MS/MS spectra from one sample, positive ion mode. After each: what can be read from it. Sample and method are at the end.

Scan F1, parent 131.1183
72.082	570 <C4H10N+ (loss of C2H5NO)>
73.084	72
82.065	38
84.081	1000 <C5H10N+ (loss of CH5NO)>
85.085	102
86.097	39
91.055	21
114.091	92 <C6H12NO+ (loss of NH3)>
Interpretation: Ion C6H15N2O+, likely [M+H]+ of C6H14N2O; structure open. Eluted at 14 s.
Possible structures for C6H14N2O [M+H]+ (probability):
NCCCCNCC=O (in silico), p=19%
N-acetylputrescine, CC(=O)NCCCCN, p=3%
something else, p=78%

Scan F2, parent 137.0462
77.042	86
82.041	157 <C3H4N3+ (loss of C2HNO)>
91.055	374
92.026	156 <C4H2N3+ (loss of CH3NO)>
93.071	82
94.041	270 <C4H4N3+ (loss of HNCO)>
103.054	284
107.049	145
110.035	594 <C4H4N3O+ (loss of HCN)>
119.035	827 <C5H3N4+ (loss of H2O)>
120.019	114
120.034	74
121.064	183
137.046	1000
Interpretation: [M+H]+ of C5H4N4O, probably Hypoxanthine, Oc1ncnc2nc[nH]c12. Eluted at 19 s.
Possible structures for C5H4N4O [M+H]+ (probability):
Hypoxanthine, Oc1ncnc2nc[nH]c12, p=82%
Allopurinol, Oc1ncnc2n[nH]cc12, p=5%
something else, p=13%

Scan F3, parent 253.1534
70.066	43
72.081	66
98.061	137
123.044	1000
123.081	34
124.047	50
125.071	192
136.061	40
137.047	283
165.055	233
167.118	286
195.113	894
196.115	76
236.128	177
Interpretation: Mass differences fit NH3 to 236.128. Fragments with one fitting formula: 167.118 C9H15N2O+, 125.071 C6H9N2O+, 98.061 C5H8NO+, 72.081 C4H10N+. Eluted at 24 s.

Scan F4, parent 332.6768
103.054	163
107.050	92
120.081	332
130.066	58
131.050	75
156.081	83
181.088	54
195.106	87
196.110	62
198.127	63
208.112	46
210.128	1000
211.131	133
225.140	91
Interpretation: Fragments with one fitting formula: 130.066 C9H8N+, 120.081 C8H10N+, 103.054 C8H7+. Often a marker: 120.081 (phenylalanine immonium); isomers are possible. Eluted at 232 s.

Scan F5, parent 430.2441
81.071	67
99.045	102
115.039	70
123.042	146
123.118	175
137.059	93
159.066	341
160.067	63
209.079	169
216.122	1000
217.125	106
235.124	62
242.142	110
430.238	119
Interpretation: Fragments with one fitting formula: 123.118 C9H15+, 115.039 C5H7O3+. Eluted at 236 s.

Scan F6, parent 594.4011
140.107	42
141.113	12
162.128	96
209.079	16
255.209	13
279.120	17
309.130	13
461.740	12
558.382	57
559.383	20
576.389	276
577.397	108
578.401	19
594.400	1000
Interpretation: Ion C33H56NO8+, likely [M+H]+ of C33H55NO8; structure open. Eluted at 252 s.

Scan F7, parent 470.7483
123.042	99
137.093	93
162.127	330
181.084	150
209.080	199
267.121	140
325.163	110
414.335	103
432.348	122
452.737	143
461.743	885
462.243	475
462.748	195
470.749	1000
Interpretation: Mass differences fit H2O to 452.737. Eluted at 252 s.

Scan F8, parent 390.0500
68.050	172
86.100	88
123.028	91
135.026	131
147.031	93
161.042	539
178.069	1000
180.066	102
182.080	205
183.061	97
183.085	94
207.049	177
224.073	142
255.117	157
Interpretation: Fragments with one fitting formula: 68.050 C4H6N+. Eluted at 257 s.

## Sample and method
Species named by the depositors: Homo sapiens
Mass spectrometer: maXis
Method: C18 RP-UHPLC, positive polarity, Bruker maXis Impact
Extract: ethanol
Data set: CIAO C18-LC-MS/MS Positive Polarity
Tags: fecal, plasma, food
